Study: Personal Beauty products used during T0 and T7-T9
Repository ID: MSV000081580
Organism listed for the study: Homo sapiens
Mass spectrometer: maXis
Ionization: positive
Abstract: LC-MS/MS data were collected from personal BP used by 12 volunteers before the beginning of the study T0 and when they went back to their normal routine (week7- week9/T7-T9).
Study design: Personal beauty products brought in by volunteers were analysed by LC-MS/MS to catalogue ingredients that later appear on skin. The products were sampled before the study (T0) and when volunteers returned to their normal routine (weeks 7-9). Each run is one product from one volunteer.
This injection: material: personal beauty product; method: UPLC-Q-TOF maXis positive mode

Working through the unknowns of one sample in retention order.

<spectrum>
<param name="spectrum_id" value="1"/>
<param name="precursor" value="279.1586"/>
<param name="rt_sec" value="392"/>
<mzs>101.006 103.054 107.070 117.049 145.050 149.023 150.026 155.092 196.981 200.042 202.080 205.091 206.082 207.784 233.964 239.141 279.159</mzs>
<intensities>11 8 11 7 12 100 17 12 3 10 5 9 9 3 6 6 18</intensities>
<ann>"" "C8H7+" "C4H11O3+" "" "C6H9O4+" "C8H5O3+" "" "" "" "" "" "" "" "" "" "" "C16H23O4+ (precursor)"</ann>
</spectrum>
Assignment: Tentatively Dibutyl phthalate, CCCCOC(=O)c1ccccc1C(=O)OCCCC or a related isomer (C16H22O4, [M+H]+). Likely class: Benzene and substituted derivatives.
Structure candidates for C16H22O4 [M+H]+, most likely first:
Dibutyl phthalate, CCCCOC(=O)c1ccccc1C(=O)OCCCC 29%
Butyl isobutyl phthalate, CCCCOC(=O)c1ccccc1C(=O)OCC(C)C 9%
not listed 62%

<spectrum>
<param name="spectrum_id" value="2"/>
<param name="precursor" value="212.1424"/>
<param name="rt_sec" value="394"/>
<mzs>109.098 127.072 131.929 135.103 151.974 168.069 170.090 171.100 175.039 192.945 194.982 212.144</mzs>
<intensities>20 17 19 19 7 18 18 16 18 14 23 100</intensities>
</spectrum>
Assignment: Tentative composition C15H18N+. This scan alone may not settle the call. Much of the strong signal is not assigned to this ion.

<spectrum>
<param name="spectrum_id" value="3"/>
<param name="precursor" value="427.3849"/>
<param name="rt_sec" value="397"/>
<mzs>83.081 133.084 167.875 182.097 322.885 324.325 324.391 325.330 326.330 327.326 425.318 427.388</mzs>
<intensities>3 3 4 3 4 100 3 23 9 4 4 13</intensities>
<ann>"" "" "" "" "" "C21H42NO+" "" "" "" "" "" "C25H51N2O3+ (precursor)"</ann>
</spectrum>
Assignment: Likely formula C25H50N2O3 ([M+H]+, ion C25H51N2O3+).
Structure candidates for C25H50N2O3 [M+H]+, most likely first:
carboxymethyl-dimethyl-[3-(octadecanoylamino)propyl]azanium, CCCCCCCCCCCCCCCCCC(=O)NCCC[N+](C)(C)CC(=O)[O-] 48%
not listed 52%

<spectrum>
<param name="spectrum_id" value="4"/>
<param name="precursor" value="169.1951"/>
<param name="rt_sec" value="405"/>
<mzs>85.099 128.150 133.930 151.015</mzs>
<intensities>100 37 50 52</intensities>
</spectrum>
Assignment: Tentative composition C12H25+. Much of the strong signal is not assigned to this ion.

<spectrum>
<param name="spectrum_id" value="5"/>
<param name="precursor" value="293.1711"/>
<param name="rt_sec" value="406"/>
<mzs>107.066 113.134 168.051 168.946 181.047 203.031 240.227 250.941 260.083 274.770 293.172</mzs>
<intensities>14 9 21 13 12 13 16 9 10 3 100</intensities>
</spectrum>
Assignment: Tentative composition C15H26NaO4+. This ion alone may not settle the call.

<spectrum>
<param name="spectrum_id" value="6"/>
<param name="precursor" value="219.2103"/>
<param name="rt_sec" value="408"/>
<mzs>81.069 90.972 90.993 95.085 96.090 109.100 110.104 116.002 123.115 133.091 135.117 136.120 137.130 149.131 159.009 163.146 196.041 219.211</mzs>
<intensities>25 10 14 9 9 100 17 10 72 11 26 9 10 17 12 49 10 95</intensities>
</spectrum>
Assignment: Ion formula C16H27+; adduct and structure open.

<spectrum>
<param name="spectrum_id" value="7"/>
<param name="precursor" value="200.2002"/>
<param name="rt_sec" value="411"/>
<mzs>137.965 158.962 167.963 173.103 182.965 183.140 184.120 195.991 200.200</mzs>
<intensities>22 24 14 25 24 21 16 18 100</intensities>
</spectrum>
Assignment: Tentative composition C12H26NO+. This scan alone may not settle the call.

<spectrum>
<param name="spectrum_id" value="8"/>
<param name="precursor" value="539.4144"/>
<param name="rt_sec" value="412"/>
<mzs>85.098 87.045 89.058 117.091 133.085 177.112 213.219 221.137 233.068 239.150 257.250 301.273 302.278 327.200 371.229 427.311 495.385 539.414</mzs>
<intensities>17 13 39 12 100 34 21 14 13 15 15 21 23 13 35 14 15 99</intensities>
<ann>"" "C4H7O2+" "" "C6H13O2+" "C6H13O3+" "C8H17O4+" "C14H29O+" "C10H21O5+" "" "C10H23O6+" "" "C18H37O3+" "" "C14H31O8+" "C16H35O9+" "" "C26H55O8+ (C2H4O lost)" "C28H59O9+ (precursor)"</ann>
</spectrum>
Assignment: Tentatively Octaethylene glycol monododecyl ether, CCCCCCCCCCCCOCCOCCOCCOCCOCCOCCOCCOCCO or a related isomer (C28H58O9, [M+H]+). Likely class: Organooxygen compounds.
Structure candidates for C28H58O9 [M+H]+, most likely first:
Octaethylene glycol monododecyl ether, CCCCCCCCCCCCOCCOCCOCCOCCOCCOCCOCCOCCO 44%
not listed 56%

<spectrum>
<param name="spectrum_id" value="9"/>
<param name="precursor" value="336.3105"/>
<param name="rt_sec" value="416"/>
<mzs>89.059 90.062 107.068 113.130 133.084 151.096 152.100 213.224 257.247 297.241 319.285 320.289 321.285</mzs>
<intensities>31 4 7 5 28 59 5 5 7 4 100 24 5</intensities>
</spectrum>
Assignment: Precursor loses NH3 to 319.285. Small ions: 89.059 C4H9O2+. Possible markers: 89.059 (polyethylene glycol unit). Formula: undetermined. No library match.

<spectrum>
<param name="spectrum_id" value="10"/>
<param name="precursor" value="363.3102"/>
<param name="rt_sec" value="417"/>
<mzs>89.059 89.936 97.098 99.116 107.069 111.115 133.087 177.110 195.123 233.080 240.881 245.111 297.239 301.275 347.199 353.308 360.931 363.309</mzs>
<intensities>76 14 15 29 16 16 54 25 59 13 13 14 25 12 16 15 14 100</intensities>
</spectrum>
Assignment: Tentative composition C20H43O5+.

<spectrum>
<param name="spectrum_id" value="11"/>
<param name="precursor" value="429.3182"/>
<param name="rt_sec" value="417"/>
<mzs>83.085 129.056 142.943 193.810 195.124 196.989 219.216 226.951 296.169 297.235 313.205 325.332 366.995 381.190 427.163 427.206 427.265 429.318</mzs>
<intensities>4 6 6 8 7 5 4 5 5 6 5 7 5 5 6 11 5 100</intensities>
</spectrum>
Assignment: Ion formula C22H46NaO6+; adduct and structure open. This ion alone may not settle the call.

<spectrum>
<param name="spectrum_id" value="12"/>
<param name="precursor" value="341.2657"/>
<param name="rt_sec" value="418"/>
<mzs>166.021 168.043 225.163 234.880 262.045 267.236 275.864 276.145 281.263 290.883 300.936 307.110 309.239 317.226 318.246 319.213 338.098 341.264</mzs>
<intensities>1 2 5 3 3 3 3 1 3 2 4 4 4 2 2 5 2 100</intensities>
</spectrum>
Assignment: Tentative composition C18H38NaO4+. This ion alone may not settle the call.

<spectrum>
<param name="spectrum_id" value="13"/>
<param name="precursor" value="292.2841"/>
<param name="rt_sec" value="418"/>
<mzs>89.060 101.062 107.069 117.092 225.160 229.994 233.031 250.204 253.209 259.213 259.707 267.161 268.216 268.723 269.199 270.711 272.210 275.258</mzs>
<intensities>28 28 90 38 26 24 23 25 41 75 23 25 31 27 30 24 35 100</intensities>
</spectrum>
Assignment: Tentative composition C16H38NO3+. This ion alone may not settle the call. Much of the strong signal is not assigned to this ion.

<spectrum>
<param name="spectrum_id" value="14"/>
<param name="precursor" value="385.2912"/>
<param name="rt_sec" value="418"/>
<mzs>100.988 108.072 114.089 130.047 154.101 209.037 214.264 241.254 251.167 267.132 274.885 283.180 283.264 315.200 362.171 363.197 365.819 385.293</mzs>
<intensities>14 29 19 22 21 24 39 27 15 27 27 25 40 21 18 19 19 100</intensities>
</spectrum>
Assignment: Tentative composition C20H42NaO5+. This ion alone may not settle the call.

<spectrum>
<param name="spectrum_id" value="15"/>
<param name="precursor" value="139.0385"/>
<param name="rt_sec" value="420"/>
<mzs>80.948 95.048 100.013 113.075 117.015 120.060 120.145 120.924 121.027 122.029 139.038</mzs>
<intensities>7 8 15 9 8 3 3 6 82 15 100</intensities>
<ann>"" "C6H7O+ (CO2 lost)" "" "" "" "" "" "" "C7H5O2+ (H2O lost)" "" "C7H7O3+ (precursor)"</ann>
</spectrum>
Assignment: Likely formula C7H6O3 ([M+H]+, ion C7H7O3+). This scan alone may not settle the call.
Structure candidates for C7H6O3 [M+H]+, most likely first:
Salicylic acid, O=C(O)c1ccccc1O 41%
not listed 59%

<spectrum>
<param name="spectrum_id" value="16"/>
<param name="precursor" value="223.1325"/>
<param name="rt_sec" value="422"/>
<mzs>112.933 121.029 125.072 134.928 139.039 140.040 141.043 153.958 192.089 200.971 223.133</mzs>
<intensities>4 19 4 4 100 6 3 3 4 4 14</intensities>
<ann>"" "C7H5O2+" "" "" "C7H7O3+ (C6H12 lost)" "" "" "" "" "" "C13H19O3+ (precursor)"</ann>
</spectrum>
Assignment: Likely formula C13H18O3 ([M+H]+, ion C13H19O3+). This scan alone may not settle the call.
Structure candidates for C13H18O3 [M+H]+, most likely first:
Hexyl salicylate, CCCCCCOC(=O)c1ccccc1O 37%
Hexylparaben, CCCCCCOC(=O)c1ccc(O)cc1 15%
ethyl 4-butoxybenzoate, CCCCOc1ccc(C(=O)OCC)cc1 3%
not listed 45%

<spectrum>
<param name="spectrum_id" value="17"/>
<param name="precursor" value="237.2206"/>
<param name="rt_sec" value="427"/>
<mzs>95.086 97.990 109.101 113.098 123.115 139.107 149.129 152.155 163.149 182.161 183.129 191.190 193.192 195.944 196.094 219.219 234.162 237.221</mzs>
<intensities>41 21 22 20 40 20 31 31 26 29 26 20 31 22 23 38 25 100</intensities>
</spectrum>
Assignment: Tentative composition C16H29O+. Much of the strong signal is not assigned to this ion.

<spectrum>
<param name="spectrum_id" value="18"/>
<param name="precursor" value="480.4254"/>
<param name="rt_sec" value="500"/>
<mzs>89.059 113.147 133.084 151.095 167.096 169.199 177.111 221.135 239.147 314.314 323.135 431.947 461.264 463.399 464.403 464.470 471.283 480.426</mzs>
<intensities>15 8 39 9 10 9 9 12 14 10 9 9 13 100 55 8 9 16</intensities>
<ann>"" "" "" "C6H15O4+" "" "" "" "" "C10H23O6+" "" "" "" "" "C26H55O6+ (NH3 lost)" "" "" "" "C26H58NO6+ (precursor)"</ann>
</spectrum>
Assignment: Tentative composition C26H58NO6+. This ion alone may not settle the call.

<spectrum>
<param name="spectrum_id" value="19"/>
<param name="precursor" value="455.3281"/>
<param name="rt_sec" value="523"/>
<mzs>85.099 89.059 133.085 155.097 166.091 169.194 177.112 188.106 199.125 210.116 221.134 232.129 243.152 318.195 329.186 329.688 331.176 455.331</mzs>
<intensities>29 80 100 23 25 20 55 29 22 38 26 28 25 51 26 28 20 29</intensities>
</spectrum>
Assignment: Small ions: 169.194 C12H25+, 89.059 C4H9O2+. Possible markers: 89.059 (polyethylene glycol unit). Formula: undetermined. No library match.

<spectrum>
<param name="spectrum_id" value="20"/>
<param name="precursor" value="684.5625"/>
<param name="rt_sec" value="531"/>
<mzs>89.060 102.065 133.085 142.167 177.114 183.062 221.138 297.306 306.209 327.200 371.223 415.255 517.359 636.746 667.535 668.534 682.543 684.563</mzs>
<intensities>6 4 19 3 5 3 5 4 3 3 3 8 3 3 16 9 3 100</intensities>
<ann>"" "" "" "" "" "" "" "" "C18H28NO3+" "C14H31O8+" "" "C18H39O10+" "" "" "C36H75O10+ (NH3 lost)" "C35H74NO10+ (CH4 lost)" "" "C36H78NO10+ (precursor)"</ann>
</spectrum>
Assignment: Tentative composition C36H78NO10+.

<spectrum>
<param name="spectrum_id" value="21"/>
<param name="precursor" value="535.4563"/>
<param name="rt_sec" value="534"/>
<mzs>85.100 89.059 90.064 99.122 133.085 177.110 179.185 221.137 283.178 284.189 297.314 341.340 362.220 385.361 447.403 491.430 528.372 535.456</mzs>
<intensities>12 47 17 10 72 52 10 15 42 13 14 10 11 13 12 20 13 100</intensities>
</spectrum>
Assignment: Tentative composition C30H63O7+.

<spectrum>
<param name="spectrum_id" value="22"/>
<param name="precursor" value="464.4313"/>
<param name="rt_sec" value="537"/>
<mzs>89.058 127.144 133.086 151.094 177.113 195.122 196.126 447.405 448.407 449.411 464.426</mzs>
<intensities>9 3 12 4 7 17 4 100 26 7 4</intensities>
<ann>"" "" "" "" "" "C8H19O5+" "" "C26H55O5+ (NH3 lost)" "" "" "C26H58NO5+ (precursor)"</ann>
</spectrum>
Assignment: Tentatively 2-[2-[2-(2-octadecoxyethoxy)ethoxy]ethoxy]ethanol, CCCCCCCCCCCCCCCCCCOCCOCCOCCOCCO or a related isomer (C26H54O5, [M+NH4]+). Likely class: Organooxygen compounds.
Structure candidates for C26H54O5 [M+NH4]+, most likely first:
2-[2-[2-(2-octadecoxyethoxy)ethoxy]ethoxy]ethanol, CCCCCCCCCCCCCCCCCCOCCOCCOCCOCCO 54%
not listed 46%

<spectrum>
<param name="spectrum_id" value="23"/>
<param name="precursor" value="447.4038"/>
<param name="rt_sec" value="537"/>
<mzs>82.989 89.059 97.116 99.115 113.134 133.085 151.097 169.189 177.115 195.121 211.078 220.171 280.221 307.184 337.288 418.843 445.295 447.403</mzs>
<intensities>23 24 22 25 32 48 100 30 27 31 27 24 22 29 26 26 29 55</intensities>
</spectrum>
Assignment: Tentative composition C26H55O5+. This scan alone may not settle the call. Much of the strong signal is not assigned to this ion.

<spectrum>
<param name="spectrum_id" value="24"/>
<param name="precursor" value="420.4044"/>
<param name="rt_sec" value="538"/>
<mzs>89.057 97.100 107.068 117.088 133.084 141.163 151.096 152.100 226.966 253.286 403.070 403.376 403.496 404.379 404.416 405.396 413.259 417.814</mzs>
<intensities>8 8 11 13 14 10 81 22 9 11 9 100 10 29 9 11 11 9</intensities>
<ann>"" "C7H13+" "" "" "" "C10H21+" "C6H15O4+" "" "" "" "" "C24H51O4+ (NH3 lost)" "" "" "" "" "" ""</ann>
</spectrum>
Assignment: Likely formula C24H50O4 ([M+NH4]+, ion C24H54NO4+).
Structure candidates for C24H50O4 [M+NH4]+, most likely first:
2-[2-(2-octadecoxyethoxy)ethoxy]ethanol, CCCCCCCCCCCCCCCCCCOCCOCCOCCO 43%
not listed 57%

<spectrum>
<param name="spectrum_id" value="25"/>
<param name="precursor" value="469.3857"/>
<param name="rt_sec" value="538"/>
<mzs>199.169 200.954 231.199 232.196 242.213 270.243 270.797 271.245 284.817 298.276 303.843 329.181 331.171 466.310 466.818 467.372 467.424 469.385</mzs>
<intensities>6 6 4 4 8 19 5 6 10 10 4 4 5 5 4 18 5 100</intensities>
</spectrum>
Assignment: Tentative composition C26H54NaO5+. This ion alone may not settle the call.
